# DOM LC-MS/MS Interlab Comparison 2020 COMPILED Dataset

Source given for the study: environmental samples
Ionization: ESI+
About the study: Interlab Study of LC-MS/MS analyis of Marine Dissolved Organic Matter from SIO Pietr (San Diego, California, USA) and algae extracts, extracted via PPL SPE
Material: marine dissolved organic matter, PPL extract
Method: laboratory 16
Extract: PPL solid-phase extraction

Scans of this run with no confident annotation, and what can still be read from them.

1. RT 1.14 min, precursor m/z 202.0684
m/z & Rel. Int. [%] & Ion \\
82.026 & 7 & C2H5NNaO+ \\
84.959 & 5 &  \\
97.007 & 15 &  \\
112.037 & 15 & C3H7NNaO2+ (C3H6O3 lost) \\
113.021 & 16 & C3H6NaO3+ (C3H7NO2 lost) \\
120.023 & 6 &  \\
130.008 & 5 &  \\
135.999 & 3 &  \\
143.031 & 89 & C4H8NaO4+ (C2H5NO lost) \\
148.018 & 25 &  \\
163.994 & 5 &  \\
173.979 & 3 &  \\
184.057 & 4 & C6H11NNaO4+ (H2O lost) \\
191.989 & 30 &  \\
202.068 & 100 & C6H13NNaO5+ (precursor) \\
ID: [M+Na]+ of C6H13NO5; a weak lead is Glucosamine, NC1C(O)OC(CO)C(O)C1O or something close to it. Likely class: Organooxygen compounds. Confidence 0.54.
Chance of each structure for C6H13NO5 [M+Na]+: 0.28 Glucosamine, NC1C(O)OC(CO)C(O)C1O; 0.10 2-amino-3,4,5,6-tetrahydroxyhexanal, NC(C=O)C(O)C(O)C(O)CO; 0.62 none of these

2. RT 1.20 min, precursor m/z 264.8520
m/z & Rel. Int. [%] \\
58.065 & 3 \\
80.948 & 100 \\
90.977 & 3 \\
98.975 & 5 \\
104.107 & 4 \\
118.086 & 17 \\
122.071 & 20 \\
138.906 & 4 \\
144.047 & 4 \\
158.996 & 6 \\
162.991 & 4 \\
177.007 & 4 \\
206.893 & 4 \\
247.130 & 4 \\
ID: Likely inorganic or metal-containing ion. Confidence 0.80.

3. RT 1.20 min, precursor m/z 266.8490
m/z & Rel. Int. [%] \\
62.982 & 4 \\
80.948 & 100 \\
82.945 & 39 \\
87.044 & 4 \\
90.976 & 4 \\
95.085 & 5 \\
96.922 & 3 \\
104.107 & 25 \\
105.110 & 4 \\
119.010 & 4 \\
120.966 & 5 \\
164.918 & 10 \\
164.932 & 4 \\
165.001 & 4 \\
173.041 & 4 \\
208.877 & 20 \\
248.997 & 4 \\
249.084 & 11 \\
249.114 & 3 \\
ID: No confident match or formula.

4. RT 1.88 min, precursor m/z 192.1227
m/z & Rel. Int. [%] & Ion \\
60.044 & 25 & C2H6NO+ \\
71.049 & 13 & C4H7O+ \\
74.060 & 41 & C3H8NO+ \\
84.044 & 11 & C4H6NO+ \\
85.065 & 8 & C5H9O+ \\
86.060 & 5 & C4H8NO+ \\
97.064 & 16 & C6H9O+ (C2H9NO3 lost) \\
98.060 & 9 & C5H8NO+ (C3H10O3 lost) \\
99.044 & 100 & C5H7O2+ (C3H11NO2 lost) \\
100.076 & 4 & C5H10NO+ (C3H8O3 lost) \\
104.070 & 16 & C4H10NO2+ (C4H8O2 lost) \\
113.059 & 18 & C6H9O2+ (C2H9NO2 lost) \\
116.070 & 4 &  \\
118.086 & 37 & C5H12NO2+ (C3H6O2 lost) \\
133.064 & 3 &  \\
142.086 & 7 & C7H12NO2+ (CH6O2 lost) \\
143.070 & 19 & C7H11O3+ (CH7NO lost) \\
160.096 & 25 & C7H14NO3+ (CH4O lost) \\
168.940 & 3 &  \\
192.122 & 29 & C8H18NO4+ (precursor) \\
ID: C8H18NO4+; most likely C8H17NO4 as [M+H]+. No structure assigned. Confidence 0.85.

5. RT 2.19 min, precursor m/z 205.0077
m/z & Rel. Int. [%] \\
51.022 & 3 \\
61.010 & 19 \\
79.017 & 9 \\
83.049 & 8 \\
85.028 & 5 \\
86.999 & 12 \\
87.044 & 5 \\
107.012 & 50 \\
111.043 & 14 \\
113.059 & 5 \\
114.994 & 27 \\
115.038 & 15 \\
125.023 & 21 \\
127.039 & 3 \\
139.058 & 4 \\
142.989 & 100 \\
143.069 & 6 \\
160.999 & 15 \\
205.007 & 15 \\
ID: Probably not a sample metabolite as such: calcium adduct ion, CaC5H11NO3S+. Confidence 0.60.

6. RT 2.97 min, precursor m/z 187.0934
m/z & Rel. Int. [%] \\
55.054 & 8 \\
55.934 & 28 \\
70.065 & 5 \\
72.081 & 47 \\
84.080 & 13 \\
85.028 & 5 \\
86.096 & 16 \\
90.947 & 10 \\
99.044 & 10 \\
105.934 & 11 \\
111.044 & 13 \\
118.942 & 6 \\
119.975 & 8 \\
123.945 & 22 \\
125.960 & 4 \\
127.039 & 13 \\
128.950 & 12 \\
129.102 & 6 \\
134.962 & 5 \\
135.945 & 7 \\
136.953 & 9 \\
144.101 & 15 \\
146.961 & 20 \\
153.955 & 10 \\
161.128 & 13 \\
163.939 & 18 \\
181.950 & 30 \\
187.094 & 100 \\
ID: Low-mass fragments fit 84.080 C5H10N+, 70.065 C4H8N+. Possible markers: 84.080 (lysine or pipecolate immonium).

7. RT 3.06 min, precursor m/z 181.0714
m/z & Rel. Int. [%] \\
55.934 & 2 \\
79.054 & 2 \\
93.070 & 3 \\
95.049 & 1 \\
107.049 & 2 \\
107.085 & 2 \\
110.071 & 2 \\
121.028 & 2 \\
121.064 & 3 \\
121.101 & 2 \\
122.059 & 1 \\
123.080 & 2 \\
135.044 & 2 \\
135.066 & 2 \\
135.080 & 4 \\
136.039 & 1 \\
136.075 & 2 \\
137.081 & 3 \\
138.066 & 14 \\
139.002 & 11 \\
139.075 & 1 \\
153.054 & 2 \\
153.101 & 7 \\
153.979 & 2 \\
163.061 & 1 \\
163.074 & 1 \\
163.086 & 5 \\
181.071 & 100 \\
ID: [M+H]+ of C7H8N4O2; best candidate, uncertain: Theobromine, Cn1cnc2c1c(=O)[nH]c(=O)n2C.

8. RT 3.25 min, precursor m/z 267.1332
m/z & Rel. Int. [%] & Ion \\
70.065 & 4 & C4H8N+ \\
84.080 & 4 & C5H10N+ \\
86.096 & 4 & C5H12N+ \\
107.085 & 3 & C8H11+ \\
111.044 & 3 & C6H7O2+ \\
120.080 & 3 & C8H10N+ \\
123.080 & 3 & C8H11O+ \\
124.075 & 7 & C7H10NO+ \\
136.075 & 17 & C8H10NO+ \\
175.074 & 4 & C11H11O2+ (C2H8N2O2 lost) \\
177.137 & 3 & C11H17N2+ (C2H2O4 lost) \\
179.081 & 4 & C9H11N2O2+ (C4H8O2 lost) \\
193.098 & 3 &  \\
199.115 & 4 &  \\
205.133 & 4 & C12H17N2O+ (CH2O3 lost) \\
207.115 & 3 &  \\
221.129 & 6 & C12H17N2O2+ (CH2O2 lost) \\
222.111 & 3 & C12H16NO3+ (CH3NO lost) \\
222.148 & 3 &  \\
223.107 & 3 & C11H15N2O3+ (C2H4O lost) \\
231.113 & 8 & C13H15N2O2+ (2 H2O lost) \\
232.095 & 3 & C13H14NO3+ (H2O + NH3 lost) \\
235.107 & 4 & C12H15N2O3+ (CH4O lost) \\
235.142 & 4 &  \\
249.086 & 11 &  \\
249.123 & 25 & C13H17N2O3+ (H2O lost) \\
250.106 & 6 & C13H16NO4+ (NH3 lost) \\
267.133 & 100 & C13H19N2O4+ (precursor) \\
ID: C13H19N2O4+; most likely C13H18N2O4 as [M+H]+. No structure assigned. Confidence 0.84.
Chance of each structure for C13H18N2O4 [M+H]+: 0.07 2-(4-aminobutanoylamino)-3-(4-hydroxyphenyl)propanoic acid, NCCCC(=O)NC(Cc1ccc(O)cc1)C(=O)O; 0.03 jenamidine B, CC(=CC(C)O)C1=CC(=O)N2CCCC(=O)C2(O)N1; 0.03 CC(CC(N)=O)NC(Cc1ccc(O)cc1)C(=O)O; 0.87 none of these

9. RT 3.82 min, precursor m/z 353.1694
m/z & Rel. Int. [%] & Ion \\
70.065 & 2 & C4H8N+ \\
86.096 & 2 & C5H12N+ \\
111.043 & 2 & C6H7O2+ \\
136.075 & 2 & C8H10NO+ \\
163.075 & 2 & C10H11O2+ \\
173.094 & 2 & C12H13O+ \\
175.074 & 2 & C11H11O2+ \\
189.091 & 2 & C12H13O2+ \\
201.088 & 2 &  \\
215.105 & 2 & C14H15O2+ \\
219.113 & 13 & C12H15N2O2+ \\
229.083 & 2 &  \\
243.100 & 2 & C15H15O3+ \\
261.109 & 2 & C10H17N2O6+ (C7H8 lost) \\
271.094 & 2 & C16H15O4+ (CH10N2O2 lost) \\
275.100 & 2 &  \\
289.110 & 4 &  \\
293.110 & 2 &  \\
307.082 & 2 &  \\
307.123 & 5 &  \\
317.106 & 4 &  \\
321.106 & 4 &  \\
321.144 & 3 & C16H21N2O5+ (CH4O lost) \\
335.078 & 2 &  \\
335.120 & 13 &  \\
335.159 & 7 & C17H23N2O5+ (H2O lost) \\
336.106 & 3 &  \\
353.169 & 100 & C17H25N2O6+ (precursor) \\
ID: Ion formula probably C17H25N2O6+. This ion alone may not settle the call. Confidence 0.66.

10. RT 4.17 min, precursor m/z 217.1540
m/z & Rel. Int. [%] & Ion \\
83.049 & 3 &  \\
86.096 & 81 & C5H12N+ \\
101.059 & 3 &  \\
111.044 & 8 & C6H7O2+ \\
121.064 & 4 & C8H9O+ (C2H12N2O2 lost) \\
143.085 & 5 &  \\
144.080 & 13 &  \\
145.101 & 3 &  \\
146.117 & 100 & C7H16NO2+ (C3H5NO lost) \\
149.059 & 5 &  \\
155.070 & 12 &  \\
157.101 & 4 &  \\
157.133 & 11 & C8H17N2O+ (C2H4O2 lost) \\
158.036 & 4 &  \\
161.095 & 3 &  \\
171.079 & 4 &  \\
171.116 & 6 &  \\
173.081 & 9 &  \\
175.087 & 6 &  \\
189.103 & 13 &  \\
199.124 & 6 &  \\
217.154 & 3 & C10H21N2O3+ (precursor) \\
ID: Ion formula probably C10H21N2O3+. This spectrum alone may not be enough to confirm it. Confidence 0.76.

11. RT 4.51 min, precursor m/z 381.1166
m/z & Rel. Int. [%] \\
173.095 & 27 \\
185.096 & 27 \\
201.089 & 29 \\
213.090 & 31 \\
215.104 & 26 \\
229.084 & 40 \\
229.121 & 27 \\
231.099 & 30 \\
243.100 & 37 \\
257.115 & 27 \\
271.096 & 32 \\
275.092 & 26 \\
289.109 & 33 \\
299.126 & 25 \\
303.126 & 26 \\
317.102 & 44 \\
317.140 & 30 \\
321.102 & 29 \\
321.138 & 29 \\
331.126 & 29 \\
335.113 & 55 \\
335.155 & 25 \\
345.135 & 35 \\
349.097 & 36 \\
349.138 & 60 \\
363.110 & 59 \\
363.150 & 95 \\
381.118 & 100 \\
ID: Neutral losses: CH2O2 + H2O to 317.102.

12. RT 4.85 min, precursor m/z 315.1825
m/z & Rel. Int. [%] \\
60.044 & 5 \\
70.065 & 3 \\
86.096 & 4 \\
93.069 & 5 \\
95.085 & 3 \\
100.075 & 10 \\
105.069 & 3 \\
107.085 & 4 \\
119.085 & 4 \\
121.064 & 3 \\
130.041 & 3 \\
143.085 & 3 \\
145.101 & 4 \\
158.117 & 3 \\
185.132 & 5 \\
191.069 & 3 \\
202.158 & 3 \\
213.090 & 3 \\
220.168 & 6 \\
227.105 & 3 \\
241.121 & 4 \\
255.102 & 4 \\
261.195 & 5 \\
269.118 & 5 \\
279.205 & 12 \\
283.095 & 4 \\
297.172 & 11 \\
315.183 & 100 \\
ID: Neutral losses: H2O to 297.172, HCl to 279.205. Low-mass fragments fit 145.101 C11H13+, 143.085 C11H11+, 119.085 C9H11+, 107.085 C8H11+, 105.069 C8H9+, 95.085 C7H11+, 93.069 C7H9+, 86.096 C5H12N+, 70.065 C4H8N+, 60.044 C2H6NO+. Possible markers: 86.096 (leucine or isoleucine immonium), 70.065 (proline immonium). Tentative formulas, best first: C16H28ClN2O2+ (95% of fragment height).

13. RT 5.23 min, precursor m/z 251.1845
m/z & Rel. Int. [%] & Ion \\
57.034 & 10 & C3H5O+ \\
59.049 & 100 & C3H7O+ \\
93.070 & 5 & C7H9+ \\
107.085 & 6 & C8H11+ \\
117.090 & 11 & C6H13O2+ \\
119.085 & 7 & C9H11+ \\
121.064 & 6 & C8H9O+ \\
131.085 & 6 & C10H11+ \\
133.101 & 5 & C10H13+ \\
135.080 & 7 & C9H11O+ \\
145.064 & 5 &  \\
145.101 & 7 &  \\
147.080 & 6 &  \\
149.059 & 5 &  \\
149.096 & 6 & C10H13O+ \\
159.080 & 6 &  \\
159.116 & 5 &  \\
161.095 & 5 &  \\
163.075 & 11 &  \\
163.111 & 6 & C11H15O+ (CH12O4 lost) \\
173.095 & 6 &  \\
177.054 & 5 &  \\
177.090 & 10 &  \\
191.069 & 12 &  \\
191.105 & 11 &  \\
205.084 & 12 &  \\
205.121 & 10 &  \\
233.113 & 8 &  \\
ID: C12H27O5+; most likely C12H26O5 as [M+H]+. No structure assigned. Likely class: Organooxygen compounds. Confidence 0.81.
Chance of each structure for C12H26O5 [M+H]+: 0.47 Tetrapropylene glycol, CC(O)COC(C)COC(C)COC(C)CO; 0.06 CC(O)COC(C)COCC(C)OCC(C)O; 0.47 none of these

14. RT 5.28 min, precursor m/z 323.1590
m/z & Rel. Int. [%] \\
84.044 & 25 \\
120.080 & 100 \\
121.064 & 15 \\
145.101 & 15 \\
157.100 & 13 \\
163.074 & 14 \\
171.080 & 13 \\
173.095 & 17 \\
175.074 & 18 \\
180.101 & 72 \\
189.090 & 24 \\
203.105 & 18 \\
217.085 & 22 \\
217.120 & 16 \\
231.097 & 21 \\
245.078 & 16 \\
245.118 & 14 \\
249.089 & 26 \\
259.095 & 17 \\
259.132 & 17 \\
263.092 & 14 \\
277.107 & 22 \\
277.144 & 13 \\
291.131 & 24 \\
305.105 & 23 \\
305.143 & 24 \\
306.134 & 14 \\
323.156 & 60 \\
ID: Neutral losses: NH3 to 306.134, CH4O to 291.131, C8H13NO5 to 120.080. Tentative formulas, best first: C16H23N2O5+ (77% of fragment height). Top candidate: [M+H]+ of C16H22N2O5. Assuming C16H23N2O5+: fragment formulas: 306.134 C16H20NO5+, 291.131 C15H19N2O4+, 277.107 C15H17O5+, 263.092 C14H15O5+, 259.095 C15H15O4+, 245.118 C15H17O3+, 231.097 C9H15N2O5+, 217.085 C13H13O3+, 203.105 C13H15O2+, 189.090 C12H13O2+, 180.101 C10H14NO2+, 175.074 C11H11O2+, 173.095 C12H13O+, 171.080 C12H11O+, 163.074 C10H11O2+, 157.100 C12H13+, 145.101 C11H13+, 121.064 C8H9O+, 120.080 C8H10N+, 84.044 C4H6NO+.

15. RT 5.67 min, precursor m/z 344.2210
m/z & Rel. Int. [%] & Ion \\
72.081 & 5 & C4H10N+ \\
86.096 & 2 & C5H12N+ \\
93.070 & 1 & C7H9+ \\
99.043 & 1 &  \\
102.091 & 1 &  \\
107.085 & 1 &  \\
109.064 & 1 &  \\
137.096 & 2 & C9H13O+ \\
146.117 & 2 & C7H16NO2+ \\
162.127 & 2 & C11H16N+ \\
164.143 & 1 & C11H18N+ \\
171.148 & 4 &  \\
176.142 & 2 & C12H18N+ \\
177.150 & 11 & C12H19N+• \\
199.144 & 2 &  \\
202.158 & 9 & C14H20N+ \\
214.157 & 1 &  \\
229.181 & 3 &  \\
256.205 & 1 & C18H26N+ (C3H4O3 lost) \\
263.127 & 1 &  \\
281.137 & 1 &  \\
282.221 & 2 & C20H28N+ (CH2O3 lost) \\
298.145 & 1 &  \\
300.231 & 33 & C20H30NO+ (CO2 lost) \\
309.131 & 2 &  \\
326.141 & 1 &  \\
327.141 & 2 &  \\
344.220 & 100 & C21H30NO3+ (precursor) \\
ID: Ion formula probably C21H30NO3+. A better scan would help confirm this. Confidence 0.82.

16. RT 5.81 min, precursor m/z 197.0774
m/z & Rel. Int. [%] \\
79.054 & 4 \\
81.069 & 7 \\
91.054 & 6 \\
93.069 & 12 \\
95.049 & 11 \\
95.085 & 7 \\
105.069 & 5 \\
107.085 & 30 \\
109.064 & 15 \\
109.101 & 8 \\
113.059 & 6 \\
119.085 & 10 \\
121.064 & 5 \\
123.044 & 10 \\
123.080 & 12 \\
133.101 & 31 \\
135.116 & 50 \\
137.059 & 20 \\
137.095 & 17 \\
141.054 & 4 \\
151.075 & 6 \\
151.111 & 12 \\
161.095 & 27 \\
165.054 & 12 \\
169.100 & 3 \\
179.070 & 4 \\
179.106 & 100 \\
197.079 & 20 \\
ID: Ion formula probably C8H14NaO4+. Some main peaks are unassigned, so the spectrum may be mixed.

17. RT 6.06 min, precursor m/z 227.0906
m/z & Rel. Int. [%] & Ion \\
93.069 & 4 &  \\
95.085 & 3 &  \\
99.044 & 4 &  \\
107.049 & 48 & C7H7O+ \\
107.085 & 4 &  \\
121.064 & 4 &  \\
121.101 & 4 & C9H13+ \\
123.080 & 5 & C8H11O+ \\
135.080 & 4 &  \\
139.075 & 5 & C8H11O2+ (C3H4O3 lost) \\
149.059 & 4 &  \\
149.095 & 5 & C10H13O+ (CH2O4 lost) \\
153.054 & 28 & C8H9O3+ (C3H6O2 lost) \\
167.070 & 100 & C9H11O3+ (C2H4O2 lost) \\
167.106 & 5 &  \\
169.085 & 4 &  \\
177.090 & 5 &  \\
181.085 & 5 & C10H13O3+ (CH2O2 lost) \\
195.100 & 3 &  \\
199.111 & 4 &  \\
209.115 & 5 &  \\
ID: C11H15O5+; most likely C11H14O5 as [M+H]+. No structure assigned. Confidence 0.89.

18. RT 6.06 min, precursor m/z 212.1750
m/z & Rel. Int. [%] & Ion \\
138.090 & 4 & C8H12NO+ (C3H10N2 lost) \\
152.080 & 3 &  \\
152.106 & 6 & C9H14NO+ (C2H8N2 lost) \\
152.143 & 42 & C10H18N+ (CH4N2O lost) \\
166.094 & 7 &  \\
170.153 & 100 & C10H20NO+ (CH2N2 lost) \\
180.101 & 9 &  \\
194.089 & 4 &  \\
212.175 & 86 & C11H22N3O+ (precursor) \\
ID: C11H22N3O+; most likely C11H21N3O as [M+H]+. No structure assigned. Confidence 0.79.

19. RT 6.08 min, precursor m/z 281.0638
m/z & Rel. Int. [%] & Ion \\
60.081 & 21 & C3H10N+ \\
143.072 & 9 &  \\
161.095 & 3 &  \\
175.074 & 4 &  \\
175.111 & 4 &  \\
189.090 & 3 &  \\
193.085 & 3 &  \\
203.105 & 4 &  \\
217.121 & 4 &  \\
221.079 & 4 &  \\
221.113 & 3 &  \\
221.990 & 100 & C10H9BrN+ (C3H9N lost) \\
235.094 & 3 &  \\
235.130 & 4 &  \\
263.127 & 4 &  \\
281.064 & 23 & C13H18BrN2+ (precursor) \\
ID: C13H18BrN2+; most likely C13H18BrN2 as [M]+. No structure assigned. Confidence 0.82.
Chance of each structure for C13H18BrN2 [M]+: 0.14 2-(5-bromo-1H-indol-3-yl)ethyl-trimethylazanium, C[N+](C)(C)CCc1c[nH]c2ccc(Br)cc12; 0.05 C[N+](C)(C)CCc1c[nH]c2cc(Br)ccc12 (in silico); 0.81 none of these
